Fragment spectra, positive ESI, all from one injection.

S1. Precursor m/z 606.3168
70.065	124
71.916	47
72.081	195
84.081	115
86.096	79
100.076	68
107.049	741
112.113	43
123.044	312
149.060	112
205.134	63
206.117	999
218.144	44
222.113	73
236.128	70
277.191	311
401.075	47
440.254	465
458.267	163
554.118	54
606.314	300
Ion formula probably C34H44N3O7+. Observed at 282 s.
Fragment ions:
- m/z 70.065 C4H8N+
- m/z 72.081 C4H10N+
- m/z 84.081 C5H10N+
- m/z 86.096 C5H12N+
- m/z 100.076 C5H10NO+
- m/z 107.049 C7H7O+
- m/z 112.113 C7H14N+
- m/z 123.044 C7H7O2+
- m/z 149.060 C9H9O2+
- m/z 205.134 C12H17N2O+
- m/z 206.117 C12H16NO2+
- m/z 222.113 C12H16NO3+
- m/z 236.128 C13H18NO3+
- m/z 277.191 C16H25N2O2+
- m/z 440.254 C25H34N3O4+ loss of C9H10O3
- m/z 458.267 C27H38O6+•
- m/z 606.314 C34H44N3O7+ precursor
Chance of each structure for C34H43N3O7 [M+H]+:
- O=C(CCc1ccc(O)cc1)NCCCCN(CCCNC(=O)CCc1ccc(O)cc1)C(=O)CCc1ccc(O)c(O)c1 (in silico) 6%
- O=C(CCc1ccc(O)c(O)c1)NCCCCN(CCCNC(=O)CCc1ccc(O)cc1)C(=O)CCc1ccc(O)cc1 (in silico) 4%
- other 90%

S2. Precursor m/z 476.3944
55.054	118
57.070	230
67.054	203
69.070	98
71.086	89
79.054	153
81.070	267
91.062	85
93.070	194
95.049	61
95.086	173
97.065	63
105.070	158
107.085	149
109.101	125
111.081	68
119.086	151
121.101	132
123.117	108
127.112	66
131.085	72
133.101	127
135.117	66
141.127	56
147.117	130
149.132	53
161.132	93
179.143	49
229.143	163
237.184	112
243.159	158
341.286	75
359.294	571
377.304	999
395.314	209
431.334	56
C26H54NO6+; most likely C26H50O6 as [M+NH4]+. No structure assigned. Observed at 380 s.
Fragment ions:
- m/z 55.054 C4H7+
- m/z 57.070 C4H9+
- m/z 67.054 C5H7+
- m/z 69.070 C5H9+
- m/z 71.086 C5H11+
- m/z 79.054 C6H7+
- m/z 81.070 C6H9+
- m/z 93.070 C7H9+
- m/z 95.049 C6H7O+
- m/z 95.086 C7H11+
- m/z 97.065 C6H9O+
- m/z 105.070 C8H9+
- m/z 107.085 C8H11+
- m/z 109.101 C8H13+
- m/z 111.081 C7H11O+
- m/z 119.086 C9H11+
- m/z 121.101 C9H13+
- m/z 123.117 C9H15+
- m/z 127.112 C8H15O+
- m/z 131.085 C10H11+
- m/z 133.101 C10H13+
- m/z 135.117 C10H15+
- m/z 141.127 C9H17O+
- m/z 147.117 C11H15+
- m/z 149.132 C11H17+
- m/z 161.132 C12H17+
- m/z 179.143 C12H19O+
- m/z 229.143 C12H21O4+
- m/z 237.184 C15H25O2+
- m/z 243.159 C13H23O4+
- m/z 359.294 C24H39O2+ loss of C2H15NO4
- m/z 377.304 C24H41O3+ loss of C2H13NO3
- m/z 395.314 C24H43O4+ loss of C2H11NO2

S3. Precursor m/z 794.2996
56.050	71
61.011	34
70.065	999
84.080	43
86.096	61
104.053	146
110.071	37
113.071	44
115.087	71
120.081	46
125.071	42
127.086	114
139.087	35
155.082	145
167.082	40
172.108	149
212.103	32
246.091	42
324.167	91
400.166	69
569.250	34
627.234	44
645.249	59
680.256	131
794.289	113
Low-mass fragments fit 172.108 C7H14N3O2+, 155.082 C7H11N2O2+, 127.086 C6H11N2O+, 115.087 C5H11N2O+, 86.096 C5H12N+, 70.065 C4H8N+, 56.050 C3H6N+. Possible markers: 70.065 (proline immonium). No formula scored well. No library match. Observed at 239 s.

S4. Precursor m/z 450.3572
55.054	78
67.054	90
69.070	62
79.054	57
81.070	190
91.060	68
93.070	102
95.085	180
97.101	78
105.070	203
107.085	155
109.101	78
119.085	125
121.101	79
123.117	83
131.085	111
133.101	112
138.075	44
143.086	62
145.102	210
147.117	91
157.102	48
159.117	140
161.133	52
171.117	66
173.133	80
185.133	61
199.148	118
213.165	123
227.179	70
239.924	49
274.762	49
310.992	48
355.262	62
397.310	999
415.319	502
C27H48NO4+; most likely C27H44O4 as [M+NH4]+. No structure assigned. Class: Steroids and steroid derivatives. Observed at 387 s.
Fragment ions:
- m/z 55.054 C4H7+
- m/z 67.054 C5H7+
- m/z 69.070 C5H9+
- m/z 79.054 C6H7+
- m/z 81.070 C6H9+
- m/z 93.070 C7H9+
- m/z 95.085 C7H11+
- m/z 97.101 C7H13+
- m/z 105.070 C8H9+
- m/z 107.085 C8H11+
- m/z 109.101 C8H13+
- m/z 119.085 C9H11+
- m/z 121.101 C9H13+
- m/z 123.117 C9H15+
- m/z 131.085 C10H11+
- m/z 133.101 C10H13+
- m/z 143.086 C11H11+
- m/z 145.102 C11H13+
- m/z 147.117 C11H15+
- m/z 157.102 C12H13+
- m/z 159.117 C12H15+
- m/z 161.133 C12H17+
- m/z 171.117 C13H15+
- m/z 173.133 C13H17+
- m/z 185.133 C14H17+
- m/z 199.148 C15H19+
- m/z 213.165 C16H21+
- m/z 227.179 C17H23+
- m/z 397.310 C27H41O2+ loss of 2 H2O + NH3
Chance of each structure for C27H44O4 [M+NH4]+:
- 3beta,7alpha-Dihydroxy-5-cholestenoate, CC(CCCC(C)C1CCC2C3C(O)C=C4CC(O)CCC4(C)C3CCC12C)C(=O)O 17%
- CC(CCCC(C)C1CCC2C3=CCC4CC(O)CCC4(C)C3CC(O)C21C)C(=O)O (in silico) 3%
- other 80%

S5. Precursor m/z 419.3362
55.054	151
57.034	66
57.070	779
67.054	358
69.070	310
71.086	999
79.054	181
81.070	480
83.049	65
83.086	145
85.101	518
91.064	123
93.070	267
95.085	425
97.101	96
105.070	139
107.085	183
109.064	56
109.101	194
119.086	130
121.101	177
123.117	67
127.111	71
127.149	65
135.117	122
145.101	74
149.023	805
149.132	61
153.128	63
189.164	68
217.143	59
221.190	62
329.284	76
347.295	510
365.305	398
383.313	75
Ion formula probably C22H44N4NaO2+. Another ion of the same compound would help confirm this. Observed at 378 s.
Fragment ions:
- m/z 55.054 C4H7+
- m/z 57.034 C3H5O+
- m/z 57.070 C4H9+
- m/z 67.054 C5H7+
- m/z 69.070 C5H9+
- m/z 71.086 C5H11+
- m/z 79.054 C6H7+
- m/z 81.070 C6H9+
- m/z 83.049 C5H7O+
- m/z 83.086 C6H11+
- m/z 85.101 C6H13+
- m/z 93.070 C7H9+
- m/z 95.085 C7H11+
- m/z 97.101 C7H13+
- m/z 105.070 C8H9+
- m/z 107.085 C8H11+
- m/z 109.064 C7H9O+
- m/z 109.101 C8H13+
- m/z 119.086 C9H11+
- m/z 121.101 C9H13+
- m/z 123.117 C9H15+
- m/z 127.111 C8H15O+
- m/z 127.149 C9H19+
- m/z 135.117 C10H15+
- m/z 145.101 C11H13+
- m/z 149.132 C11H17+
- m/z 153.128 C10H17O+
- m/z 189.164 C14H21+
- m/z 217.143 C10H18N4Na+
- m/z 221.190 C15H25O+ loss of C7H19N4NaO
- m/z 365.305 C21H39N3O2+•

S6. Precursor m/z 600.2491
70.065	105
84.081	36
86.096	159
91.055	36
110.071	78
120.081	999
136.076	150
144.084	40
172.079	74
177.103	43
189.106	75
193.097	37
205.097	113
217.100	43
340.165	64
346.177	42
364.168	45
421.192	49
Low-mass fragments fit 136.076 C8H10NO+, 120.081 C8H10N+, 110.071 C5H8N3+, 86.096 C5H12N+, 70.065 C4H8N+. Possible markers: 136.076 (tyrosine immonium), 120.081 (phenylalanine immonium), 86.096 (leucine or isoleucine immonium). No formula scored well. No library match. Observed at 270 s.

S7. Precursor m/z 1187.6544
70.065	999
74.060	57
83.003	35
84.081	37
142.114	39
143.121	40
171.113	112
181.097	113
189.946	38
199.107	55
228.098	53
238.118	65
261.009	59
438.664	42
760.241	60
Low-mass fragments fit 171.113 C8H15N2O2+, 74.060 C3H8NO+, 70.065 C4H8N+. Possible markers: 70.065 (proline immonium). No formula scored well. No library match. Observed at 250 s.

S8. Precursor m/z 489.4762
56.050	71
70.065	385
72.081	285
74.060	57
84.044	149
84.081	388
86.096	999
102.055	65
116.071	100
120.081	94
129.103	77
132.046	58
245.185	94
Low-mass fragments fit 129.103 C6H13N2O+, 120.081 C8H10N+, 116.071 C5H10NO2+, 102.055 C4H8NO2+, 86.096 C5H12N+, 84.081 C5H10N+, 84.044 C4H6NO+, 74.060 C3H8NO+, 72.081 C4H10N+, 70.065 C4H8N+, 56.050 C3H6N+. Possible markers: 86.096 (leucine or isoleucine immonium), 84.081 (lysine or pipecolate immonium), 70.065 (proline immonium). Ranked ion formulas (unconfirmed): C32H61N2O+ (79% of fragment height). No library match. Observed at 227 s.

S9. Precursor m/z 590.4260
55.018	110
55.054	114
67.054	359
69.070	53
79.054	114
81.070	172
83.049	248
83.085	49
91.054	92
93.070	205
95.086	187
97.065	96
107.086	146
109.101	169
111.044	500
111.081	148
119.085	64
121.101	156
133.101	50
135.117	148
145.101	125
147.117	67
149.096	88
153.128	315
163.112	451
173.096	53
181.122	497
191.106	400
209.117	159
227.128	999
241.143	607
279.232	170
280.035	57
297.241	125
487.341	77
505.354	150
Ranked ion formulas (unconfirmed): C31H60NO9+ (100% of fragment height). Assuming C31H60NO9+: peaks explained: 505.354 C30H49O6+, 487.341 C30H47O5+, 279.232 C18H31O2+, 241.143 C13H21O4+, 227.128 C12H19O4+, 209.117 C12H17O3+, 191.106 C12H15O2+, 181.122 C11H17O2+, 173.096 C12H13O+, 163.112 C11H15O+, 153.128 C10H17O+, 149.096 C10H13O+, 147.117 C11H15+, 145.101 C11H13+, 135.117 C10H15+, 133.101 C10H13+, 121.101 C9H13+, 119.085 C9H11+, 111.081 C7H11O+, 111.044 C6H7O2+, 109.101 C8H13+, 107.086 C8H11+, 97.065 C6H9O+, 95.086 C7H11+, 93.070 C7H9+, 91.054 C7H7+, 83.085 C6H11+, 83.049 C5H7O+, 81.070 C6H9+, 79.054 C6H7+, 69.070 C5H9+, 67.054 C5H7+, 55.054 C4H7+, 55.018 C3H3O+. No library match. Observed at 426 s.

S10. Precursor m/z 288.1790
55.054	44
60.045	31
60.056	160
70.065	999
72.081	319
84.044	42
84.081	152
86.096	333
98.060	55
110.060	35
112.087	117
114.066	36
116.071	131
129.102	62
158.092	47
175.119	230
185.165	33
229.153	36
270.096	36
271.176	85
C14H26NO5+; most likely C14H25NO5 as [M+H]+. No structure assigned. Class: Carboxylic acids and derivatives. Observed at 63 s.
Fragment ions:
- m/z 55.054 C4H7+
- m/z 70.065 C4H8N+
- m/z 72.081 C4H10N+
- m/z 84.044 C4H6NO+
- m/z 84.081 C5H10N+
- m/z 86.096 C5H12N+
- m/z 98.060 C5H8NO+ loss of C9H18O4
- m/z 116.071 C5H10NO2+ loss of C9H16O3

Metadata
Species: Mus musculus
Instrument: Q Exactive
Genotype: heterozygous Baat knockout
Extract: 70% methanol
Material: feces
Study: BAAT knockout mouse metabolome
MassIVE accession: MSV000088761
